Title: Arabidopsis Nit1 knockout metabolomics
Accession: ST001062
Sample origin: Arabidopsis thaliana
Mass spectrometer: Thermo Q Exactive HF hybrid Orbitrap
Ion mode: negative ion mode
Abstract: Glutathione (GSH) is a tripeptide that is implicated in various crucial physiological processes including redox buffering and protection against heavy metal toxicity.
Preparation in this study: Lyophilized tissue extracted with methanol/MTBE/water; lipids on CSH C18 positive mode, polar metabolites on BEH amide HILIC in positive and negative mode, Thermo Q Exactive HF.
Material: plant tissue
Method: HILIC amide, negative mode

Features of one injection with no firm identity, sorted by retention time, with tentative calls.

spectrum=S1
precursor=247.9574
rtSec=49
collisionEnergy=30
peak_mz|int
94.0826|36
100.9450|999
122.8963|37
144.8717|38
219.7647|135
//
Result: Likely inorganic or metal-containing ion.

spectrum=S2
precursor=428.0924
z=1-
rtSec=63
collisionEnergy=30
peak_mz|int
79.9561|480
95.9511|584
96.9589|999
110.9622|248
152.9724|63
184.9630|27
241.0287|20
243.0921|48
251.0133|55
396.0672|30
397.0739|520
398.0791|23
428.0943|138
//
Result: Likely inorganic or metal-containing ion.

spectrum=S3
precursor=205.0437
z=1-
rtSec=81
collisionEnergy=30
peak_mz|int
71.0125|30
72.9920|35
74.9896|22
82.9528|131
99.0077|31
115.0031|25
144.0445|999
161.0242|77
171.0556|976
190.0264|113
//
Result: Formula candidates: C10H9N2OS- (49% of fragment height). The first would be C10H10N2OS as [M-H]-. Under C10H9N2OS-: main product ions: 171.0556 C10H7N2O-, 144.0445 C9H6NO-.

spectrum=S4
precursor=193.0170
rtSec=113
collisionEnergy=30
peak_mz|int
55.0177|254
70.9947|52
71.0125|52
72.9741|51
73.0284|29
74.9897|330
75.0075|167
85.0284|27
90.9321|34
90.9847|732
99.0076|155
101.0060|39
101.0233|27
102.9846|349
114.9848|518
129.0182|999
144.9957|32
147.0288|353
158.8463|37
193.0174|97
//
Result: Ion formula probably C6H9O5S-. The spectrum may be mixed.
Structure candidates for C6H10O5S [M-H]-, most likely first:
  3,4,5-trihydroxy-6-(hydroxymethyl)oxane-2-thione, OCC1OC(=S)C(O)C(O)C1O, p=13%
  other, p=87%
Peaks:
  55.0177 C3H3O- (C3H6O4S lost)
  70.9947 C3H3S- (C3H6O5 lost)
  71.0125 C3H3O2- (C3H6O3S lost)
  72.9741 C2HOS- (C4H8O4 lost)
  74.9897 C2H3OS- (C4H6O4 lost)
  75.0075 C2H3O3- (C4H6O2S lost)
  90.9847 C2H3O2S- (C4H6O3 lost)
  99.0076 C4H3O3- (C2H6O2S lost)
  102.9846 C3H3O2S- (C3H6O3 lost)
  114.9848 C4H3O2S- (C2H6O3 lost)
  129.0182 C5H5O4- (CH4OS lost)
  147.0288 C5H7O5- (CH2S lost)
  193.0174 C6H9O5S- (precursor)

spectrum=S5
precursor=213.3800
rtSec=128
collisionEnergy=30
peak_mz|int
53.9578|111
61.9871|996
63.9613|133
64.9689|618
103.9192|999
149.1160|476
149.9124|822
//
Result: Likely inorganic or metal-containing ion.

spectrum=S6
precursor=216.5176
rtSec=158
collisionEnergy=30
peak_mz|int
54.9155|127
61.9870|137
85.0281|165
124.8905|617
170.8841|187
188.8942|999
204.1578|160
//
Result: Likely inorganic or metal-containing ion.

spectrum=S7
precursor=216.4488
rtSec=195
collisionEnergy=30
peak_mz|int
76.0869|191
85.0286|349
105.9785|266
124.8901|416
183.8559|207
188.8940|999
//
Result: Unknown.

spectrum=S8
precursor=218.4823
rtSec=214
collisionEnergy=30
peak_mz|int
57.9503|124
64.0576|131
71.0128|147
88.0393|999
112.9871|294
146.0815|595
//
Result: Unknown.

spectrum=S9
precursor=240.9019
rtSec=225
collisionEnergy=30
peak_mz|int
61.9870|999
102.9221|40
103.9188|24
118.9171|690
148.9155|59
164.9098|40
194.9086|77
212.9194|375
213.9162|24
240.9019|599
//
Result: Likely inorganic or metal-containing ion.

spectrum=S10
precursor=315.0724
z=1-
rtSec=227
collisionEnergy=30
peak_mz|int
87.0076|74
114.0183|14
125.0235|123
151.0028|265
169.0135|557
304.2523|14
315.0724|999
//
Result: Neutral losses: C6H10O4 to 169.0135. Formula candidates: C13H15O9- (85% of fragment height); C14H11N4O5- (95% of fragment height). The first would be C13H16O9 as [M-H]-. Under C13H15O9-: fragment formulas: 169.0135 C7H5O5-, 125.0235 C6H5O3-, 87.0076 C3H3O3-.

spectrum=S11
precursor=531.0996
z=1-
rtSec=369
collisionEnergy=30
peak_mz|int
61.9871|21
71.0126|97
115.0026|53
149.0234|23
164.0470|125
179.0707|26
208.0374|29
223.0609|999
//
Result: Small ions: 115.0026 C4H3O4-, 71.0126 C3H3O2-.

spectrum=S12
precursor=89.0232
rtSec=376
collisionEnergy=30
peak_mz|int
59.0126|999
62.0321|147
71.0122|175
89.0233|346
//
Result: C3H5O3-; most likely C3H6O3 as [M-H]-. No structure assigned.
Structure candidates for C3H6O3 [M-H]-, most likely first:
  Dihydroxyacetone, O=C(CO)CO, p=7%
  3-hydroxypropionic acid, O=C(O)CCO, p=5%
  other, p=88%
Peaks:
  59.0126 C2H3O2- (CH2O lost)
  71.0122 C3H3O2- (H2O lost)
  89.0233 C3H5O3- (precursor)

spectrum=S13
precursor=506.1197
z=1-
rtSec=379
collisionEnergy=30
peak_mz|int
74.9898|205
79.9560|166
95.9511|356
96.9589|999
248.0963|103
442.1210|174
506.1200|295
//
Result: [M-H]- of C17H33NO10S3, probably 9-Methylsulfinylnonyl glucosinolate, C[S+]([O-])CCCCCCCCCC(=NOS(=O)(=O)O)SC1OC(CO)C(O)C(O)C1O.
Structure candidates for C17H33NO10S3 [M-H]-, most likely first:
  9-Methylsulfinylnonyl glucosinolate, C[S+]([O-])CCCCCCCCCC(=NOS(=O)(=O)O)SC1OC(CO)C(O)C(O)C1O, p=72%
  other, p=28%
Peaks:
  74.9898 C2H3OS-
  96.9589 HO4S- hydrogen sulfate
  506.1200 C17H32NO10S3- (precursor)

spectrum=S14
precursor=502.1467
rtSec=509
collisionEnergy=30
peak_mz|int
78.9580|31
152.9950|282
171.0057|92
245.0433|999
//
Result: Formula candidates: C21H29NO11P- (100% of fragment height).

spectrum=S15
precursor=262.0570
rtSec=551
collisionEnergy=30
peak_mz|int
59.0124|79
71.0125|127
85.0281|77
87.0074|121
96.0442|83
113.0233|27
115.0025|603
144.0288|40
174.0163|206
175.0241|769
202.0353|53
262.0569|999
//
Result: Formula candidates: C9H12NO8- (94% of fragment height). The first would be C9H13NO8 as [M-H]-. Under C9H12NO8-: fragments: 175.0241 C6H7O6-, 144.0288 C5H6NO4-, 115.0025 C4H3O4-, 96.0442 C5H6NO-, 87.0074 C3H3O3-, 85.0281 C4H5O2-, 71.0125 C3H3O2-, 59.0124 C2H3O2-.

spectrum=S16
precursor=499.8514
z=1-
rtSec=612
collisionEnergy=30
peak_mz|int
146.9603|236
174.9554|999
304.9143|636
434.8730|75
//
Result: Likely inorganic or metal-containing ion.
